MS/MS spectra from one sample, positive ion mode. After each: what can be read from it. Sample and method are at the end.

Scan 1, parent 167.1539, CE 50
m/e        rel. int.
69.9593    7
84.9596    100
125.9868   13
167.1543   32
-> Ion formula probably C10H19N2+. Some main peaks are unassigned, so the spectrum may be mixed. The spectrum may be mixed. RT = 12.1 min

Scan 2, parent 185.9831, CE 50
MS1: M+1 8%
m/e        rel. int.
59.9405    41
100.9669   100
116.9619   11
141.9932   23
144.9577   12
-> Reads as inorganic or metal-containing ion. RT = 12.2 min

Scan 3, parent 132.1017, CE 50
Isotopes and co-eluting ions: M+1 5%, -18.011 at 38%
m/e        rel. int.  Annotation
44.0495    11         C2H6N+ loss of C4H8O2
68.9787    4
69.0700    9          C5H9+ loss of CH5NO2
86.0964    100        C5H12N+ loss of CH2O2
132.1021   7          precursor
-> Likely Leucine, CC(C)CC(N)C(=O)O or a close isomer (C6H13NO2, [M+H]+). Likely class: Carboxylic acids and derivatives. RT = 12.2 min.
Candidates for C6H13NO2 [M+H]+, with the chance of each: Leucine, CC(C)CC(N)C(=O)O 0.82; something else 0.18

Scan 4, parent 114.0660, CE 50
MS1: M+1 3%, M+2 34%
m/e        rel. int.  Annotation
43.0178    8          C2H3O+ loss of C2H5N3
44.0494    100        C2H6N+ loss of C2H2N2O
70.0652    7
72.0809    20
74.0631    5
85.0191    5
86.0600    11
86.0714    13         C3H8N3+ loss of CO
87.9147    5
114.0664   89         precursor
-> [M+H]+ of C4H7N3O, probably Creatinine, CN1CC(=O)NC1=N. Likely class: Carboxylic acids and derivatives. RT = 12.2 min.
Candidates for C4H7N3O [M+H]+, with the chance of each: Creatinine, CN1CC(=O)NC1=N 0.87; something else 0.13

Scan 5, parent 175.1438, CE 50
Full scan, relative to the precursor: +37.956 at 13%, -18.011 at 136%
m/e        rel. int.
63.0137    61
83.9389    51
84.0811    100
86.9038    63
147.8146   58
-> Likely formula C8H18N2O2 ([M+H]+, ion C8H19N2O2+). Some main peaks are unassigned, so the spectrum may be mixed. RT = 12.2 min

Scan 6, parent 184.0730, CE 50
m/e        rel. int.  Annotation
72.0808    100        C4H10N+
89.1101    27
113.1075   72
184.0744   33         precursor
-> Composition C5H15NO4P+; not identified further. Likely class: Organic phosphoric acids and derivatives. This scan alone may not settle the call. The spectrum may be mixed. RT = 12.2 min

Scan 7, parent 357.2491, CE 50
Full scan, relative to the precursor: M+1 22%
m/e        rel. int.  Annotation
51.9833    10
55.8956    8
55.9698    8
60.0808    10         C3H10N+
70.0651    99         C4H8N+
72.0808    30         C4H10N+
84.0808    83         C5H10N+
116.9146   9
124.0755   18         C7H10NO+
142.0855   18         C7H12NO2+
206.0478   7
229.1537   23         C11H21N2O3+
357.2476   100        precursor
-> Likely formula C17H32N4O4 ([M+H]+, ion C17H33N4O4+). RT = 12.2 min

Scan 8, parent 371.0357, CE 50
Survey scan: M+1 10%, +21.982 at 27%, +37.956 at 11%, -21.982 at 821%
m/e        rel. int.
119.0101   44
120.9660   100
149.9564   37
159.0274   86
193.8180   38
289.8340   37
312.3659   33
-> Composition C10H13N4NaO8P+; not identified further. This scan alone may not settle the call. Some main peaks are unassigned, so the spectrum may be mixed. RT = 12.2 min

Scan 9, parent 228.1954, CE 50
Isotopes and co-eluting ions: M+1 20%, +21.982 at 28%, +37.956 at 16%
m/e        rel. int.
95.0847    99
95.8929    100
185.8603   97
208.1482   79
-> Composition C13H26NO2+; not identified further. Some main peaks are unassigned, so the spectrum may be mixed. RT = 12.2 min

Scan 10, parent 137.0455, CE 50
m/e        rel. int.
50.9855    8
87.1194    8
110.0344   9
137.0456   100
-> Composition C5H5N4O+; not identified further. May be an in-source fragment. RT = 12.2 min

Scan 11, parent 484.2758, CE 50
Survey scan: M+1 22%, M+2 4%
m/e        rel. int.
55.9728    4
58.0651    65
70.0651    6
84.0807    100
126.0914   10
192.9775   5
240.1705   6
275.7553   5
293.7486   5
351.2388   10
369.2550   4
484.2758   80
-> Not annotated. RT = 12.2 min

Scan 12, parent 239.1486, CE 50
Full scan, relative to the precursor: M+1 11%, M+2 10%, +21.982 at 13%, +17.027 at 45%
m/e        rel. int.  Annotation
54.0441    40
79.9510    33
89.0599    100        C4H9O2+
-> Tentatively pentaethylene glycol, OCCOCCOCCOCCOCCO (C10H22O6, [M+H]+). RT = 12.2 min.
Candidates for C10H22O6 [M+H]+, with the chance of each: pentaethylene glycol, OCCOCCOCCOCCOCCO 0.52; something else 0.48

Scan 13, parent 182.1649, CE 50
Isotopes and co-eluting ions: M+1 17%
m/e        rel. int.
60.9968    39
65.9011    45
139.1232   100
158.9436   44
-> Ion formula probably C10H20N3+. Some main peaks are unassigned, so the spectrum may be mixed. RT = 12.2 min

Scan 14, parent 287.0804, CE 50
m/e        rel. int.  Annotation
94.8553    44
94.9174    46
94.9251    43
97.0047    42         CH6O3P+
177.0675   100        C7H14O3P+
180.0817   51
-> Likely formula C9H20O6P2 ([M+H]+, ion C9H21O6P2+). This scan alone may not settle the call. RT = 12.2 min.
Candidates for C9H20O6P2 [M+H]+, with the chance of each: CCC1(COP(C)(=O)OC)COP(C)(=O)OC1 0.38; something else 0.62

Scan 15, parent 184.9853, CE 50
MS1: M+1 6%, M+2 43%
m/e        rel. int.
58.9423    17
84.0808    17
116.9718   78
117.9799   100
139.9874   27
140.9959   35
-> Reads as inorganic or metal-containing ion. RT = 12.2 min

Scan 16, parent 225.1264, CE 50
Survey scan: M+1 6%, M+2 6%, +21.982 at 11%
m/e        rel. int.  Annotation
58.0650    100        C3H8N+
168.0692   53         C5H14NO3S+ loss of C3H7N
181.1494   14
225.1263   66         precursor
-> Likely formula C8H20N2O3S ([M+H]+, ion C8H21N2O3S+). RT = 12.2 min

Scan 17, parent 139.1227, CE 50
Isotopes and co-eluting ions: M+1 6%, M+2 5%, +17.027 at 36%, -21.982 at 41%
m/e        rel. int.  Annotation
42.0340    6          C2H4N+ loss of C6H11N
92.1105    14
97.0762    7          C5H9N2+ loss of C3H6
98.0966    10         C6H12N+ loss of C2H3N
111.0917   13         C6H11N2+ loss of C2H4
121.0393   6
139.1228   100        precursor
-> Composition C8H15N2+; not identified further. RT = 12.2 min

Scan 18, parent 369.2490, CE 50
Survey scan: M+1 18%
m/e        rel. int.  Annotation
58.0651    51         C3H8N+
61.0151    33
84.0807    65         C5H10N+
126.0011   32
266.0085   33
369.2501   100        precursor
-> Ion formula probably C18H33N4O4+. This scan alone may not settle the call. RT = 12.2 min

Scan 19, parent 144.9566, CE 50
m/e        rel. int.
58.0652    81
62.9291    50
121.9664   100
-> Reads as inorganic or metal-containing ion. RT = 12.2 min

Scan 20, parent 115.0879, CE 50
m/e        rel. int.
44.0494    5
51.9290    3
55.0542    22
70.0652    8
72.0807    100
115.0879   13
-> Unknown. The spectrum may be mixed. RT = 12.2 min

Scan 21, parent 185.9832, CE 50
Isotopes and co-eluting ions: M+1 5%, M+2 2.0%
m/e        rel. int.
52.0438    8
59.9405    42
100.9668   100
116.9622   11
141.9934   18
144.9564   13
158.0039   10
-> Reads as inorganic or metal-containing ion. RT = 12.2 min

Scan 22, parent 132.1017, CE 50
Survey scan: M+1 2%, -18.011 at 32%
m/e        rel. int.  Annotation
44.0495    15         C2H6N+ loss of C4H8O2
69.0700    6          C5H9+ loss of CH5NO2
81.0716    4
85.0559    5
86.0963    100        C5H12N+ loss of CH2O2
90.0549    10         C3H8NO2+ loss of C3H6
-> Likely Leucine, CC(C)CC(N)C(=O)O or a close isomer (C6H13NO2, [M+H]+). Likely class: Carboxylic acids and derivatives. RT = 12.2 min.
Candidates for C6H13NO2 [M+H]+, with the chance of each: Leucine, CC(C)CC(N)C(=O)O 0.81; something else 0.19

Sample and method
Source: Homo sapiens (uninfected)
Mass spectrometer: Thermo Orbitrap Exploris 240
Health: uninfected
Material: red blood cells
Time: 8 h
Treatment: vehicle (DMSO)
This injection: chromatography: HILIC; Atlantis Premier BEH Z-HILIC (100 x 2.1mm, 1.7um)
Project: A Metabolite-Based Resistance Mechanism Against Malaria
